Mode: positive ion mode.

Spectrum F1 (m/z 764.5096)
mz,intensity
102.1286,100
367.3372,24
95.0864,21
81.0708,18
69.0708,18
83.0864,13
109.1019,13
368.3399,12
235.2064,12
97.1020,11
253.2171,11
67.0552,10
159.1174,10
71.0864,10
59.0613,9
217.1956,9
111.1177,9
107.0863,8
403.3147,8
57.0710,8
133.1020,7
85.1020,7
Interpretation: By mass alone: 133.1020 C10H13+, 111.1177 C8H15+, 109.1019 C8H13+, 107.0863 C8H11+, 102.1286 C6H16N+, 97.1020 C7H13+, 95.0864 C7H11+, 85.1020 C6H13+, 83.0864 C6H11+, 81.0708 C6H9+, 71.0864 C5H11+, 69.0708 C5H9+, 67.0552 C5H7+, 59.0613 C2H7N2+, 57.0710 C4H9+. Retention time: 15.2 min.

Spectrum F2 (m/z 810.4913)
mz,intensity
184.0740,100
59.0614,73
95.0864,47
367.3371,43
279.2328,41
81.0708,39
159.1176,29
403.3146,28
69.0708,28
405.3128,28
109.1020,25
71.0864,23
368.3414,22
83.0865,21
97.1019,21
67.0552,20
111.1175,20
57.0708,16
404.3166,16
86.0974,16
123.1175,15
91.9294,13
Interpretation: By mass alone: 159.1176 C12H15+, 123.1175 C9H15+, 111.1175 C8H15+, 109.1020 C8H13+, 97.1019 C7H13+, 95.0864 C7H11+, 86.0974 C5H12N+, 83.0865 C6H11+, 81.0708 C6H9+, 71.0864 C5H11+, 69.0708 C5H9+, 67.0552 C5H7+, 59.0614 C2H7N2+, 57.0708 C4H9+. Retention time: 16.1 min.

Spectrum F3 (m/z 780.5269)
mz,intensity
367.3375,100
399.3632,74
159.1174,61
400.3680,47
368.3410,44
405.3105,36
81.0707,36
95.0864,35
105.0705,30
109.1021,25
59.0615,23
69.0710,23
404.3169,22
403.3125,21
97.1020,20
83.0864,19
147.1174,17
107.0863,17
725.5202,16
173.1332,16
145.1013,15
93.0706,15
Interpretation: By mass alone: 159.1174 C12H15+, 147.1174 C11H15+, 109.1021 C8H13+, 107.0863 C8H11+, 105.0705 C8H9+, 97.1020 C7H13+, 95.0864 C7H11+, 93.0706 C7H9+, 83.0864 C6H11+, 81.0707 C6H9+, 69.0710 C5H9+, 59.0615 C2H7N2+. Retention time: 16.2 min.

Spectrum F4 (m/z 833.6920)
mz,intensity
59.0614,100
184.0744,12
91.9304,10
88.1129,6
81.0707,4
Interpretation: By mass alone: 88.1129 C5H14N+, 59.0614 C2H7N2+. Retention time: 16.5 min.

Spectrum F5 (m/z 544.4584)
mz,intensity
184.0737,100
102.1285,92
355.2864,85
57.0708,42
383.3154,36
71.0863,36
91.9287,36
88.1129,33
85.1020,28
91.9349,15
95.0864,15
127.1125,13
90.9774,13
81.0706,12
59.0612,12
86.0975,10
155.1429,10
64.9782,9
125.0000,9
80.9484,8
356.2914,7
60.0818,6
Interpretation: By mass alone: 102.1285 C6H16N+, 95.0864 C7H11+, 88.1129 C5H14N+, 86.0975 C5H12N+, 85.1020 C6H13+, 81.0706 C6H9+, 71.0863 C5H11+, 60.0818 C3H10N+, 59.0612 C2H7N2+, 57.0708 C4H9+. Retention time: 18.0 min.

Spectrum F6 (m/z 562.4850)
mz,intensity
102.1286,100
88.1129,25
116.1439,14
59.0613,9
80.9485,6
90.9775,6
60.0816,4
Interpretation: Formula candidates: C35H64NO4+ (score 0.66, explains 54%). By mass alone: 116.1439 C7H18N+, 102.1286 C6H16N+, 88.1129 C5H14N+. Retention time: 18.9 min.

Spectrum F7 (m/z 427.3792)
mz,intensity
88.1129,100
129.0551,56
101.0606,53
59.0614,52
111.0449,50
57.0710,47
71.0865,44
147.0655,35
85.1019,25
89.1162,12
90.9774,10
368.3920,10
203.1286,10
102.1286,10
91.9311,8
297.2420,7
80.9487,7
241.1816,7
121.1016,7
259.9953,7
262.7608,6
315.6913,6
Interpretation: By mass alone: 121.1016 C9H13+, 102.1286 C6H16N+, 88.1129 C5H14N+, 85.1019 C6H13+, 71.0865 C5H11+, 59.0614 C2H7N2+, 57.0710 C4H9+. Retention time: 19.0 min.

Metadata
Organism or sample type: Homo sapiens
Instrument: Q-Exactive
Preparation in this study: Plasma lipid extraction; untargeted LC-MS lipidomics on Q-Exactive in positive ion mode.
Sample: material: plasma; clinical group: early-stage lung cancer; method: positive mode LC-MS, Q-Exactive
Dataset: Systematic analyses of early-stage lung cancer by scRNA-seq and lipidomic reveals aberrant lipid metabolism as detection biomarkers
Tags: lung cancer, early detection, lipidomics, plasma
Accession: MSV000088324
